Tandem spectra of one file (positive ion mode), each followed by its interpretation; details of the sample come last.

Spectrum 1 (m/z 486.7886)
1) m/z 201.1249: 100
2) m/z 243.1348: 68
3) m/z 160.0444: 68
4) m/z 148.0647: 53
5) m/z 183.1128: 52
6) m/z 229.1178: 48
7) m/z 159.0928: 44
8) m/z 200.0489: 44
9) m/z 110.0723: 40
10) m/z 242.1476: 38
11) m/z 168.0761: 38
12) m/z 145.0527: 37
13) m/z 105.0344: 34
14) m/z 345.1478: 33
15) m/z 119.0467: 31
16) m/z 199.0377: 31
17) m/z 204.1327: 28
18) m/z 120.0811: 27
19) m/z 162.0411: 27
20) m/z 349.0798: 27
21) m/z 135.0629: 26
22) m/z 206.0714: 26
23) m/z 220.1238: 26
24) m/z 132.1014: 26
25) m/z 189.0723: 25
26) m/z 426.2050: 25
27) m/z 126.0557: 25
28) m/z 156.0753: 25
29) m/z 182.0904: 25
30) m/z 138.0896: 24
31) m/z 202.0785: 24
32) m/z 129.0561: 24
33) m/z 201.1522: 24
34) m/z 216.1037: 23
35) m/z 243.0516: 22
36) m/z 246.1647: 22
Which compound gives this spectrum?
By mass alone: 168.0761 C7H10N3O2+, 156.0753 C6H10N3O2+, 132.1014 C6H14NO2+, 120.0811 C8H10N+. Commonly read as 120.0811 (phenylalanine immonium), though other structures fit. No confident formula. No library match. RT 3.2 min.

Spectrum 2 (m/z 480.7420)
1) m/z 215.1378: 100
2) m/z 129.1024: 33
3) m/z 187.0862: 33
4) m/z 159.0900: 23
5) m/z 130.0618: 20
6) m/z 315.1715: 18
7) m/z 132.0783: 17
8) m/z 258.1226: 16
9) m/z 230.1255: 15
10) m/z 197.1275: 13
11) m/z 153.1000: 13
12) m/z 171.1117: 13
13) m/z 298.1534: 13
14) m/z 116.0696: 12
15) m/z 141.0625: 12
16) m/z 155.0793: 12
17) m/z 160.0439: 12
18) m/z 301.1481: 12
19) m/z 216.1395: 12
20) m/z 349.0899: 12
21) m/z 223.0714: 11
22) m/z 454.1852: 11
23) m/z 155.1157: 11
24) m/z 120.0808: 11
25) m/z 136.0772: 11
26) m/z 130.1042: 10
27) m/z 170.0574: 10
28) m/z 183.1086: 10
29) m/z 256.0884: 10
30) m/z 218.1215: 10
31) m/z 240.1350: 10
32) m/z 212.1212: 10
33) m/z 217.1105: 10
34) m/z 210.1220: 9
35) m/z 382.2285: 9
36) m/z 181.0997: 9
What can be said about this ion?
By mass alone: 129.1024 C6H13N2O+, 120.0808 C8H10N+, 116.0696 C5H10NO2+. No confident formula. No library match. RT 3.3 min.

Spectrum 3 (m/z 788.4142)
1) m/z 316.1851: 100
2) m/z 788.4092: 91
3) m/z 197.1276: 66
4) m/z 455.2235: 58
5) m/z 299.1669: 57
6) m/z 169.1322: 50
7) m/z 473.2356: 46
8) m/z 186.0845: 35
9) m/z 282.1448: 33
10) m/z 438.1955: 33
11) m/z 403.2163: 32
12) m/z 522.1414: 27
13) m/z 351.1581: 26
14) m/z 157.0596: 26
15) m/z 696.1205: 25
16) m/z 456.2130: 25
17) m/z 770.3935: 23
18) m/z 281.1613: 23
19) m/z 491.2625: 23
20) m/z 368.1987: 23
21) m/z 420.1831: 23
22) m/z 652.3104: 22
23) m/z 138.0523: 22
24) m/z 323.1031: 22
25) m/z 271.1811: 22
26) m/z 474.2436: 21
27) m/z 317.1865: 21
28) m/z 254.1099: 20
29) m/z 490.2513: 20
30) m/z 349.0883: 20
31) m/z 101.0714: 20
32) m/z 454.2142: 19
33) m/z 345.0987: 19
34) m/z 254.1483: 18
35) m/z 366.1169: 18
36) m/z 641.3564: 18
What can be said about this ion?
By mass alone: 157.0596 C6H9N2O3+, 101.0714 C4H9N2O+. No confident formula. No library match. RT 3.3 min.

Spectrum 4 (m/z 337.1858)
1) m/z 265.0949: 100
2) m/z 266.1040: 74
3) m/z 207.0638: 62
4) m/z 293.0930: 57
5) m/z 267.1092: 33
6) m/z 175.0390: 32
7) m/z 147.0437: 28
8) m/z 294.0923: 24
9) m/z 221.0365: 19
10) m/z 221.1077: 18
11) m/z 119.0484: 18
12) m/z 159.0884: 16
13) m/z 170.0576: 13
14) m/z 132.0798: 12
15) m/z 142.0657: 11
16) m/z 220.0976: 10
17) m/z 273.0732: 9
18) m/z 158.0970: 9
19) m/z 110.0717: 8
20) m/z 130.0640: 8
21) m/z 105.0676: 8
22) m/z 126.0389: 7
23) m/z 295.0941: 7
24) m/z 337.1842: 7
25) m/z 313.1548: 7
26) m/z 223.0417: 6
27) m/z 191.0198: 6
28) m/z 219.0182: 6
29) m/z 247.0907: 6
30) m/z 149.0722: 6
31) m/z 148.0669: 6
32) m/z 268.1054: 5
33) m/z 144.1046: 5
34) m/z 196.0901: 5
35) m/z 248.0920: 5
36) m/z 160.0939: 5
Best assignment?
Best ion formula, uncertain: C16H25N4O4+. This scan alone may not settle the call. RT 3.3 min.

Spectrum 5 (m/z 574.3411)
1) m/z 227.1767: 100
2) m/z 199.1802: 77 C11H23N2O+
3) m/z 231.0945: 52 C7H13N5O4+•
4) m/z 229.1177: 44 C10H17N2O4+
5) m/z 201.1236: 40 C9H17N2O3+
6) m/z 160.0435: 37
7) m/z 348.1749: 30 C14H26N3O7+
8) m/z 185.0951: 26 C13H13O+
9) m/z 330.1675: 24 C16H26O7+•
10) m/z 156.0762: 24 C6H10N3O2+
11) m/z 154.0622: 22 C8H10O3+•
12) m/z 217.0854: 22 C13H13O3+
13) m/z 215.1395: 21
14) m/z 187.1426: 19 C9H19N2O2+
15) m/z 326.2416: 18 C17H32N3O3+
16) m/z 227.0960: 16
17) m/z 110.0692: 16
18) m/z 122.0584: 16 C5H6N4+•
19) m/z 321.1301: 16
20) m/z 232.1342: 16
21) m/z 171.0734: 16
22) m/z 213.1248: 16 C13H15N3+•
23) m/z 362.1646: 15 C13H24N5O7+
24) m/z 217.1098: 15 C13H15NO2+•
25) m/z 233.0904: 15 C12H13N2O3+
26) m/z 177.1045: 15
27) m/z 116.0747: 15
28) m/z 189.0673: 15
29) m/z 120.0825: 15
30) m/z 225.0889: 14 C13H11N3O+•
31) m/z 167.0851: 14 C13H11+
32) m/z 273.0655: 14
33) m/z 243.0794: 13 C18H11O+
34) m/z 315.1524: 13
35) m/z 141.1010: 13 C7H13N2O+
36) m/z 173.0920: 13 C7H13N2O3+
What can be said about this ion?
Ion C26H48N5O9+, likely [M+H]+ of C26H47N5O9; structure open. This scan alone may not settle the call. RT 3.3 min.

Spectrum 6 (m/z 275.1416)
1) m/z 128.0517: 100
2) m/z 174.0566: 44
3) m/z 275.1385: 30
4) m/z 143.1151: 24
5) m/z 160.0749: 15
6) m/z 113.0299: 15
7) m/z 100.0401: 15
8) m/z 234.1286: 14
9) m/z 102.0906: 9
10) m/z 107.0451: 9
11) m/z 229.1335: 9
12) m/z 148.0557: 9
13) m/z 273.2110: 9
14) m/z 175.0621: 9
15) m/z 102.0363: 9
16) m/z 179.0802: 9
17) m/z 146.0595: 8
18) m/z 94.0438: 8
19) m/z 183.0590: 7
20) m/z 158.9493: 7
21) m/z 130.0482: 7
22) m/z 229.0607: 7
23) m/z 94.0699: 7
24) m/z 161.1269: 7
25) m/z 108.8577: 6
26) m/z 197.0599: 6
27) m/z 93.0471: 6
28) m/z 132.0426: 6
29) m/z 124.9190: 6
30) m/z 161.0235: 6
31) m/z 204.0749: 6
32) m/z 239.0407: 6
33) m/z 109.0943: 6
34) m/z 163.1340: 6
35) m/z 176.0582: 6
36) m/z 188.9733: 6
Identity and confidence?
No confident formula. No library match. RT 3.3 min.

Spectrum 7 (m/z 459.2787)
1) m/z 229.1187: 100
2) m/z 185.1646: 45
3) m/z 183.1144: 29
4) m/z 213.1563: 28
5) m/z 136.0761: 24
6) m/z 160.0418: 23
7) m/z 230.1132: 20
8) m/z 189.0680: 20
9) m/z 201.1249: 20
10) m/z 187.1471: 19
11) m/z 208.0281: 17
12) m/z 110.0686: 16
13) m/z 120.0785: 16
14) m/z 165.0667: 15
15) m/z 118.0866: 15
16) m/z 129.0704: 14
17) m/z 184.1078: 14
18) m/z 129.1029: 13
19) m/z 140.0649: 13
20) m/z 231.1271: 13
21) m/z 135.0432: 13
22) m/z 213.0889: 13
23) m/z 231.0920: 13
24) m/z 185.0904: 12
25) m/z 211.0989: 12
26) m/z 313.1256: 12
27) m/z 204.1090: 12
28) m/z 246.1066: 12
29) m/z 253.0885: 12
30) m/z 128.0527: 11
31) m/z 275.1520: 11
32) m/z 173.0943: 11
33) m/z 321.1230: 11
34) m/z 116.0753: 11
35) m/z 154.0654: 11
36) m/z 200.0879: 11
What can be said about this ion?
By mass alone: 154.0654 C11H8N+, 118.0866 C5H12NO2+. No confident formula. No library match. RT 3.4 min.

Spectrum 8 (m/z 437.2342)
1) m/z 437.2364: 100 C18H38NaO10+ (precursor)
2) m/z 220.1075: 37 C13H16O3+•
3) m/z 235.1534: 32 C11H23O5+
4) m/z 136.0870: 24 C9H12O+•
5) m/z 110.0705: 16
6) m/z 120.0842: 10
7) m/z 164.1145: 8
8) m/z 295.1772: 7
9) m/z 183.0751: 6
10) m/z 221.1122: 6
11) m/z 137.0900: 6
12) m/z 129.0668: 5
13) m/z 157.1354: 5
14) m/z 160.0436: 4
15) m/z 236.1565: 4
16) m/z 155.0862: 4
17) m/z 125.0085: 4 C2H5O6+
18) m/z 394.2445: 4
19) m/z 114.0381: 4
20) m/z 181.0655: 4
21) m/z 199.0545: 4
22) m/z 292.0992: 4
23) m/z 107.0483: 4 C7H7O+
24) m/z 164.0805: 4
25) m/z 189.0668: 4
26) m/z 386.1676: 4
27) m/z 122.0591: 4
28) m/z 393.2110: 4
29) m/z 174.0580: 3
30) m/z 215.1293: 3
31) m/z 98.0936: 3
32) m/z 112.0871: 3
33) m/z 345.2032: 3
34) m/z 116.0688: 3
35) m/z 227.1355: 3
36) m/z 108.0518: 3
Best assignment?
Tentatively Nonaethylene glycol, OCCOCCOCCOCCOCCOCCOCCOCCOCCO or a related isomer (C18H38O10, [M+Na]+). This ion alone may not settle the call. RT 3.4 min.

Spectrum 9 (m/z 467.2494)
1) m/z 120.0800: 100 C8H10N+
2) m/z 176.1068: 92 C11H14NO+
3) m/z 199.0755: 77 C13H11O2+
4) m/z 221.1270: 76 C12H17N2O2+
5) m/z 187.1437: 48 C9H19N2O2+
6) m/z 160.0419: 40
7) m/z 231.1120: 38 C13H15N2O2+
8) m/z 249.1235: 29 C13H17N2O3+
9) m/z 200.0787: 28
10) m/z 186.0901: 28 C12H12NO+
11) m/z 219.1332: 26 C9H19N2O4+
12) m/z 136.0767: 26
13) m/z 197.1288: 26 C10H17N2O2+
14) m/z 110.0704: 24 C5H8N3+
15) m/z 188.1484: 20
16) m/z 191.0660: 19 C6H11N2O5+
17) m/z 177.1094: 19
18) m/z 159.0907: 18 C10H11N2+
19) m/z 181.0644: 18 C13H9O+
20) m/z 349.0842: 16
21) m/z 155.0687: 15 C6H9N3O2+•
22) m/z 214.0799: 15
23) m/z 203.1209: 14
24) m/z 261.0798: 14
25) m/z 189.0649: 14 C10H9N2O2+
26) m/z 222.1333: 14
27) m/z 215.0913: 14
28) m/z 123.0519: 14
29) m/z 215.1369: 14
30) m/z 239.0579: 14 C14H9NO3+•
31) m/z 244.0949: 14
32) m/z 171.0369: 13
33) m/z 213.0912: 13 C14H13O2+
34) m/z 217.0575: 13 C8H11NO6+•
35) m/z 95.0598: 13 C5H7N2+
36) m/z 147.0729: 13
Best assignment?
Best ion formula, uncertain: C22H35N4O7+. RT 3.4 min.

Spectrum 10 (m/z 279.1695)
1) m/z 120.0805: 100 C8H10N+
2) m/z 103.0541: 25 C8H7+
3) m/z 121.0826: 10
Annotation?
Tentatively 2-[[(2S)-2-amino-3-phenylpropanoyl]amino]hexanoic acid, CCCCC(NC(=O)C(N)Cc1ccccc1)C(=O)O or a related isomer (C15H22N2O3, [M+H]+). RT 3.4 min.

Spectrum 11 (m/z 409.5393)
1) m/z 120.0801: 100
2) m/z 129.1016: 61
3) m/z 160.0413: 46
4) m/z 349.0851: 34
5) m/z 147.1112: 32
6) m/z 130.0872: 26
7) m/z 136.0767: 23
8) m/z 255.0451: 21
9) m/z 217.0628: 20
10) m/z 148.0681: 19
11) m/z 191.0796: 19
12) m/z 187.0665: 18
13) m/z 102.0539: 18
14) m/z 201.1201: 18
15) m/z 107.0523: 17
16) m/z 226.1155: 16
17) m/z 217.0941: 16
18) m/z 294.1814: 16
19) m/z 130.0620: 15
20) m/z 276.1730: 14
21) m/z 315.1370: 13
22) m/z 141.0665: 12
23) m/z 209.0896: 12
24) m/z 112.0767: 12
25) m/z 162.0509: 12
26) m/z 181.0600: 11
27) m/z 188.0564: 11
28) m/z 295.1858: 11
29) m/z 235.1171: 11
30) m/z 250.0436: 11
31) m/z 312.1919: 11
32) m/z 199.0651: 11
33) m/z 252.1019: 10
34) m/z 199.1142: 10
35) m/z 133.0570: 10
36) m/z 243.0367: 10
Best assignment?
By mass alone: 120.0801 C8H10N+, 102.0539 C4H8NO2+. Commonly read as 120.0801 (phenylalanine immonium), though other structures fit. No confident formula. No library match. RT 3.5 min.

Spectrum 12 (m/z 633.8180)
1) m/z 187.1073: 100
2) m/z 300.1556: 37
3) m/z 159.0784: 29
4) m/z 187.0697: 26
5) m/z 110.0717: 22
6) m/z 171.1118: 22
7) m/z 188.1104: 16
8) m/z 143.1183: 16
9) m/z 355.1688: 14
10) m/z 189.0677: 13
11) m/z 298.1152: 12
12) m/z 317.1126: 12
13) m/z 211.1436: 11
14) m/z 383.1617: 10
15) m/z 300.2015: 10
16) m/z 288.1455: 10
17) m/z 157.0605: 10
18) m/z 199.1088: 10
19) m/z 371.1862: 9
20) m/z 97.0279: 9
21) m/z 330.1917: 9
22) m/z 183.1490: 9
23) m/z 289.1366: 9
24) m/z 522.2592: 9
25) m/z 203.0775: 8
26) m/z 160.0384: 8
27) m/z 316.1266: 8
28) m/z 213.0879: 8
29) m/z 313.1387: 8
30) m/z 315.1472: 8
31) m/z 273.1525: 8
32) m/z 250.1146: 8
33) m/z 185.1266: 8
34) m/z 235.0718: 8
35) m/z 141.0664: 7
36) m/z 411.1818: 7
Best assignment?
By mass alone: 157.0605 C6H9N2O3+. No confident formula. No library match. RT 3.5 min.

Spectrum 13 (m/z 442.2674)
1) m/z 214.1184: 100 C9H16N3O3+
2) m/z 324.1695: 93 C19H22N3O2+
3) m/z 186.1216: 51
4) m/z 229.1554: 43 C14H19N3+•
5) m/z 116.0704: 37 C5H10NO2+
6) m/z 187.1079: 30 C8H15N2O3+
7) m/z 308.1761: 29
8) m/z 340.1467: 26
9) m/z 215.1036: 16 C12H13N3O+•
10) m/z 251.1173: 15 C16H15N2O+
11) m/z 160.0419: 15
12) m/z 129.1013: 15 C6H13N2O+
13) m/z 215.1342: 14
14) m/z 252.1238: 14 C16H16N2O+•
15) m/z 231.1752: 13
16) m/z 156.0744: 13
17) m/z 349.0813: 12
18) m/z 228.1365: 11 C15H18NO+
19) m/z 427.1733: 11
20) m/z 189.0693: 11 C15H9+
21) m/z 161.0679: 11
22) m/z 331.1752: 10 C19H25NO4+•
23) m/z 299.2061: 10
24) m/z 327.2037: 10
25) m/z 134.0792: 10
26) m/z 185.1621: 10
27) m/z 162.0539: 9 C9H8NO2+
28) m/z 183.1101: 9
29) m/z 168.0816: 9
30) m/z 269.1306: 9
31) m/z 177.0551: 9
32) m/z 184.1181: 9
33) m/z 197.0718: 9
34) m/z 110.0935: 9
35) m/z 145.0257: 9
36) m/z 170.0667: 8
What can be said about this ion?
Best ion formula, uncertain: C25H36N3O4+. This scan alone may not settle the call. RT 3.5 min.

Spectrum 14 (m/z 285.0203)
1) m/z 108.0445: 100 C6H6NO+
2) m/z 156.0108: 85 C6H6NO2S+
3) m/z 92.0488: 18 C6H6N+
4) m/z 130.0157: 15 C4H5ClN3+
5) m/z 109.0469: 8
6) m/z 157.0139: 7
7) m/z 158.0053: 5
What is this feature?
Likely Sulfachloropyridazine, Nc1ccc(S(=O)(=O)Nc2ccc(Cl)nn2)cc1 (C10H9ClN4O2S, [M+H]+). RT 3.6 min.
Candidates for C10H9ClN4O2S [M+H]+, with the chance of each: Sulfachloropyridazine, Nc1ccc(S(=O)(=O)Nc2ccc(Cl)nn2)cc1, p=0.90; Sulfaclozine, Nc1ccc(S(=O)(=O)Nc2cncc(Cl)n2)cc1, p=0.04; something else, p=0.06

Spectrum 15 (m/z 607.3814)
1) m/z 213.1223: 100 C10H17N2O3+
2) m/z 296.1955: 81 C15H26N3O3+
3) m/z 197.1273: 71 C10H17N2O2+
4) m/z 169.1330: 33 C9H17N2O+
5) m/z 395.2628: 26 C20H35N4O4+
6) m/z 297.1989: 18
7) m/z 214.1255: 18
8) m/z 367.2691: 12
9) m/z 198.1307: 10
10) m/z 396.2667: 9
11) m/z 116.0694: 7 C5H10NO2+
12) m/z 170.1355: 5
13) m/z 393.2459: 4
14) m/z 312.1906: 4 C15H26N3O4+
Annotation?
Tentatively CC(C)C(NC(=O)C1CCCN1)C(=O)NC(C(=O)NC(C(=O)N1CCCC1C(=O)N1CCCC1C(=O)O)C(C)C)C(C)C or a related isomer (C30H50N6O7, [M+H]+). RT 3.6 min.
Candidates for C30H50N6O7 [M+H]+, with the chance of each: CC(C)C(NC(=O)C1CCCN1)C(=O)NC(C(=O)NC(C(=O)N1CCCC1C(=O)N1CCCC1C(=O)O)C(C)C)C(C)C, p=0.64; CC(C)C(N)C(=O)N1CCCC1C(=O)NC(C(=O)NC(C(=O)N1CCCC1C(=O)N1CCCC1C(=O)O)C(C)C)C(C)C (in silico), p=0.04; something else, p=0.32

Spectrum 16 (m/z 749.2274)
1) m/z 323.1042: 100
2) m/z 311.1018: 84
3) m/z 189.0677: 50 C7H13N2O2S+
4) m/z 349.0846: 43
5) m/z 122.0594: 41 C7H8NO+
6) m/z 191.0829: 35
7) m/z 339.0966: 33
8) m/z 160.0429: 29 C6H10NO2S+
9) m/z 366.1091: 28
10) m/z 174.0582: 24 C7H12NO2S+
11) m/z 529.1734: 24
12) m/z 217.0583: 24
13) m/z 324.1053: 22
14) m/z 229.0621: 19
15) m/z 338.1123: 16
16) m/z 312.1050: 14
17) m/z 350.0881: 13
18) m/z 546.2021: 12
19) m/z 321.0909: 12
20) m/z 498.1351: 12
21) m/z 340.1283: 10
22) m/z 295.1080: 10 C17H15N2O3+
23) m/z 515.1641: 8
24) m/z 277.0991: 8
25) m/z 190.0461: 8
26) m/z 556.1845: 8
27) m/z 688.2048: 7 C31H38N5O9S2+ (loss of CH3NO2)
28) m/z 325.0997: 7
29) m/z 356.1256: 7
30) m/z 305.0973: 7
31) m/z 557.1848: 7
32) m/z 470.1350: 6
33) m/z 207.0736: 6
34) m/z 705.2311: 6 C31H41N6O9S2+ (loss of CO2)
35) m/z 530.1716: 6
36) m/z 218.0655: 6
Annotation?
Ion C32H41N6O11S2+, likely [M+H]+ of C32H40N6O11S2; structure open. RT 3.6 min.
Candidates for C32H40N6O11S2 [M+H]+, with the chance of each: CC1(C)SC(C(NC(=O)C(NC(=O)C(NC(=O)C(N)c2ccc(O)cc2)C2NC(C(=O)O)C(C)(C)S2)c2ccc(O)cc2)C(=O)O)NC1C(=O)O, p=0.35; CC1(C)SC(CNC(=O)C(NC(=O)C(NC(=O)C(NC(=O)O)c2ccc(O)cc2)C2NC(C(=O)O)C(C)(C)S2)c2ccc(O)cc2)NC1C(=O)O (in silico), p=0.06; CC1(C)SC(CN(C(=O)O)C(=O)C(NC(=O)C(NC(=O)C(N)c2ccc(O)cc2)C2NC(C(=O)O)C(C)(C)S2)c2ccc(O)cc2)NC1C(=O)O (in silico), p=0.03; something else, p=0.56

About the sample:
The study covers: Homo sapiens, Rattus norvegicus
Instrument: maXis
Preparation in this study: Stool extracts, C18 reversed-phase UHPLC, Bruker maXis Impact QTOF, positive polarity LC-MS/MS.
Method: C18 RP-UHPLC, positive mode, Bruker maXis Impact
Material: stool
Dataset: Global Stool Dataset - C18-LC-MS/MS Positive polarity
Keywords: Stool
